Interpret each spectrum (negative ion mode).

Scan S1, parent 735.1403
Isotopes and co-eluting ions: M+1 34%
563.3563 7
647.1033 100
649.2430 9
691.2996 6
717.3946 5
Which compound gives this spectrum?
Candidate ion formulas, none certain: C32H31O20-, score 0.46; C25H36O23P-, score 0.12. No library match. RT 3019 s. Energy setting: 35.

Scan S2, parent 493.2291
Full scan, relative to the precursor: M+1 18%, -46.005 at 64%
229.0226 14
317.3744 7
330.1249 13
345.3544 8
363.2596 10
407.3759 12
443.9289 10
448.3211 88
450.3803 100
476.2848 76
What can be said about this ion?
Tentative composition C22H37O12-. This scan alone may not settle the call. Much of the strong signal is not assigned to this ion. RT 3016 s. Energy setting: 35.

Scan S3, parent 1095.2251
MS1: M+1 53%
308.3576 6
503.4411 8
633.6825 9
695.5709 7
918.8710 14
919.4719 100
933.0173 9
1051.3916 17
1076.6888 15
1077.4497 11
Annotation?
Tentative composition C50H47O28-. Much of the strong signal is not assigned to this ion. RT 3070 s. Energy setting: 35.

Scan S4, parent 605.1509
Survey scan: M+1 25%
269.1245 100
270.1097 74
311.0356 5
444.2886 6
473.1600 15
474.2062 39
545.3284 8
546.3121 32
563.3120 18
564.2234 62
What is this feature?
Tentative composition C28H29O15-. This scan alone may not settle the call. RT 3062 s. Energy setting: 35.

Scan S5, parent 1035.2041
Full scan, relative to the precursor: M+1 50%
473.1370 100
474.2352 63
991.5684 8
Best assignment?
Tentative composition C48H43O26-. RT 3030 s. Energy setting: 35.

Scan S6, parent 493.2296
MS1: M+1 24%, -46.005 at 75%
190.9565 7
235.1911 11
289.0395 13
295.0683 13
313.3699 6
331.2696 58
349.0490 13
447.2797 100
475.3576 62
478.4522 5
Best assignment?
Tentative composition C22H37O12-. This scan alone may not settle the call. Much of the strong signal is not assigned to this ion. RT 3004 s. Energy setting: 35.

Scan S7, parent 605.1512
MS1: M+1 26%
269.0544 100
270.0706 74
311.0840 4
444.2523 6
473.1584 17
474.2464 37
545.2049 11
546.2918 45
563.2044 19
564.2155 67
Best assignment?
Tentative composition C28H29O15-. This scan alone may not settle the call. Much of the strong signal is not assigned to this ion. RT 3022 s. Energy setting: 35.

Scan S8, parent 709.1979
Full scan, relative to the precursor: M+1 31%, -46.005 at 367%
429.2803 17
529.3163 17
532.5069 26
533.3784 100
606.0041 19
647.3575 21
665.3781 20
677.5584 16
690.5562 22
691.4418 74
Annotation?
Tentative composition C32H37O18-. Much of the strong signal is not assigned to this ion. RT 3007 s. Energy setting: 35.

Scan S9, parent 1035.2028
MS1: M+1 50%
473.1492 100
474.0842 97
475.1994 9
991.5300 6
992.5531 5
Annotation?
Tentative composition C48H43O26-. RT 3032 s. Energy setting: 35.

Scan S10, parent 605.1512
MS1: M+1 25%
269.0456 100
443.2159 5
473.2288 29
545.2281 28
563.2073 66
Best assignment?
Composition C28H29O15-; not identified further. This scan alone may not settle the call. Much of the strong signal is not assigned to this ion. RT 3080 s. Energy setting: 35.

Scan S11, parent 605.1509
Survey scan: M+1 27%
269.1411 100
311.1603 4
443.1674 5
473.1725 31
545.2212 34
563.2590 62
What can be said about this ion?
Tentative composition C28H29O15-. This scan alone may not settle the call. Much of the strong signal is not assigned to this ion. RT 3013 s. Energy setting: 35.

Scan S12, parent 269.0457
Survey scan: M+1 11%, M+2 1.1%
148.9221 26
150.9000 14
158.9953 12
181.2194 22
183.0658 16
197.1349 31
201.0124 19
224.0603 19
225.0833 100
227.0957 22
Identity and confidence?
Tentative composition C15H9O5-. This scan alone may not settle the call. RT 3060 s. Energy setting: 35.

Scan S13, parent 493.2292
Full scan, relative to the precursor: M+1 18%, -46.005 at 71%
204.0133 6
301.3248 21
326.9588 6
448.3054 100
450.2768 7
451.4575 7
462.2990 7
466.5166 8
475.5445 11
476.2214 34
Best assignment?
Tentative composition C22H37O12-. This scan alone may not settle the call. Much of the strong signal is not assigned to this ion. RT 3013 s. Energy setting: 35.

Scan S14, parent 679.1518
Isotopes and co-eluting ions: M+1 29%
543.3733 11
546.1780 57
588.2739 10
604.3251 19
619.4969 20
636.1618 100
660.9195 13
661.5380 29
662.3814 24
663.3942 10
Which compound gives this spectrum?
Tentative composition C30H31O18-. Much of the strong signal is not assigned to this ion. RT 3005 s. Energy setting: 35.

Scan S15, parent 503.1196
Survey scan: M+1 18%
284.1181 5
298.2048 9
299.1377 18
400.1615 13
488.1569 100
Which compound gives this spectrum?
Tentative composition C24H23O12-. This scan alone may not settle the call. Much of the strong signal is not assigned to this ion. RT 3065 s. Energy setting: 35.

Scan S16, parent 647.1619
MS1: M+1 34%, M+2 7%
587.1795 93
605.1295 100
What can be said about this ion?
Tentative composition C30H31O16-. This scan alone may not settle the call. Much of the strong signal is not assigned to this ion. RT 3054 s. Energy setting: 35.

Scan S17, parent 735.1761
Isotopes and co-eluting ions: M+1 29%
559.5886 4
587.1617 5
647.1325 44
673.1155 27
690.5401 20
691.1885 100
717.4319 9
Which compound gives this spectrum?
Mass differences fit CO2 to 691.1885. Candidate ion formulas, none certain: C25H41N2O19P2-, score 0.12. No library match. RT 3066 s. Energy setting: 35.

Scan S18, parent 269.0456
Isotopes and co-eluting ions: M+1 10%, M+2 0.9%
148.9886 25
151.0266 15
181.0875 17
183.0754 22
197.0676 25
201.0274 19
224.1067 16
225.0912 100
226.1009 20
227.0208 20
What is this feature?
Tentative composition C15H9O5-. This scan alone may not settle the call. RT 3035 s. Energy setting: 35.

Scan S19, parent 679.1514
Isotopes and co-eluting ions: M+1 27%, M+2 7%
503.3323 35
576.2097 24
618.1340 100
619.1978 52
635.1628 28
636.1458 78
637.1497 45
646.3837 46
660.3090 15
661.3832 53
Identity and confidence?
Tentative composition C30H31O18-. This scan alone may not settle the call. Much of the strong signal is not assigned to this ion. RT 3056 s. Energy setting: 35.

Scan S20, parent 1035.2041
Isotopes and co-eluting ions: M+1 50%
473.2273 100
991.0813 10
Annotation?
Tentative composition C48H43O26-. This scan alone may not settle the call. Confidence 0.82. RT 3029 s. Energy setting: 35.
Peak formulas, by exact mass: 473.2273 C37H29-

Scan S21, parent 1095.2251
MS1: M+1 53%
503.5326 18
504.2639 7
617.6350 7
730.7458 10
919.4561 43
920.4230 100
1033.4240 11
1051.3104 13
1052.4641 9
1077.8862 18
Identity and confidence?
Tentative composition C50H47O28-. Much of the strong signal is not assigned to this ion. RT 3071 s. Energy setting: 35.

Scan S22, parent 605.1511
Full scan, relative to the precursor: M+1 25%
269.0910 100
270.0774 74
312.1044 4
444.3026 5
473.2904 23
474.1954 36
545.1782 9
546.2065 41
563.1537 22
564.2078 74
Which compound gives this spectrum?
Tentative composition C28H29O15-. This scan alone may not settle the call. Much of the strong signal is not assigned to this ion. RT 3016 s. Energy setting: 35.

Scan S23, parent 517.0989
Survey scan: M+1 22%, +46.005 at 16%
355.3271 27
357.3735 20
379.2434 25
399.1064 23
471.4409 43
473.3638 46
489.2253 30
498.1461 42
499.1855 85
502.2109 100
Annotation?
Tentative composition C24H21O13-. Much of the strong signal is not assigned to this ion. RT 3061 s. Energy setting: 35.

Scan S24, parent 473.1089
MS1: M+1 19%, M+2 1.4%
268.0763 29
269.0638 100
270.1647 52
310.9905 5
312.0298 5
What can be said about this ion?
Tentative composition C23H21O11-. Possibly formed in the source. Much of the strong signal is not assigned to this ion. RT 3035 s. Energy setting: 35.

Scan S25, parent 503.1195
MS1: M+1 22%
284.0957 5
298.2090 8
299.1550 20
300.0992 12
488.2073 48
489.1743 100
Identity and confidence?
Tentative composition C24H23O12-. This scan alone may not settle the call. Much of the strong signal is not assigned to this ion. RT 3078 s. Energy setting: 35.

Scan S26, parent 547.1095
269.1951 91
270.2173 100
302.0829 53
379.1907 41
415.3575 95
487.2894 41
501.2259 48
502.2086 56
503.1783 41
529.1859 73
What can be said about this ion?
Tentative composition C25H23O14-. This scan alone may not settle the call. Much of the strong signal is not assigned to this ion. RT 3071 s. Energy setting: 35.

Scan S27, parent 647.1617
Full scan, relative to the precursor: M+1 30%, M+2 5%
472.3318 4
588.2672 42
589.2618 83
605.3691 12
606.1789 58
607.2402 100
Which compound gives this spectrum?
Tentative composition C30H31O16-. This scan alone may not settle the call. Much of the strong signal is not assigned to this ion. RT 3046 s. Energy setting: 35.

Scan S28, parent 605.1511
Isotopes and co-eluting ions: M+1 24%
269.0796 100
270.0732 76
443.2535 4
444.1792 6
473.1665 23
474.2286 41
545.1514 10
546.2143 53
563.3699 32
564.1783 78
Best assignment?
Tentative composition C28H29O15-. Much of the strong signal is not assigned to this ion. RT 3061 s. Energy setting: 35.

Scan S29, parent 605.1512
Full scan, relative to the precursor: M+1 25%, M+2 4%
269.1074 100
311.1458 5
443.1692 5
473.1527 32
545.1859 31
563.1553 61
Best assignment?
Tentative composition C28H29O15-. This scan alone may not settle the call. Much of the strong signal is not assigned to this ion. RT 3046 s. Energy setting: 35.

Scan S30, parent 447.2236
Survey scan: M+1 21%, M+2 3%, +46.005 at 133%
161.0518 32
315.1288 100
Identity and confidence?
Tentative composition C21H35O10-. Another ion of the same compound would help confirm this. Confidence 0.72. RT 3005 s. Energy setting: 35.
Peak formulas, by exact mass: 315.1288 C11H23O10-

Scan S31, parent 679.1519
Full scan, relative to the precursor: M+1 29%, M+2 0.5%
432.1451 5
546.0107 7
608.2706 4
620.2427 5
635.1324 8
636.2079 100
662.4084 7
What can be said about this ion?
Tentative composition C30H31O18-. This scan alone may not settle the call. Much of the strong signal is not assigned to this ion. RT 3003 s. Energy setting: 35.

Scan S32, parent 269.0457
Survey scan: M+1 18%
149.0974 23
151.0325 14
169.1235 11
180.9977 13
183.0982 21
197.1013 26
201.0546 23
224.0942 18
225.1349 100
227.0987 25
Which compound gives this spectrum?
No confident formula. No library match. RT 3025 s. Energy setting: 35.

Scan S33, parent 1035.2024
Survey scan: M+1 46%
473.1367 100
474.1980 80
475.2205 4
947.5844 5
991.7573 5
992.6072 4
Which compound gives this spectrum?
Tentative composition C48H43O26-. This scan alone may not settle the call. RT 3034 s. Energy setting: 35.

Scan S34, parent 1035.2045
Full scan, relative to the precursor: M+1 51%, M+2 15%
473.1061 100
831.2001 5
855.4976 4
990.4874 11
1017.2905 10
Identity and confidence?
Tentative composition C48H43O26-. This scan alone may not settle the call. RT 3028 s. Energy setting: 35.

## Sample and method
Listed for the study as a whole: Petroselinum crispum, blank sample
Mass spectrometer: LTQ-FT (Thermo Fisher Scientific)
Sample metadata: tissue: shoot; cultivar: Paramount; organism: Petroselinum crispum
Data set: LC-MS analysis of parsley
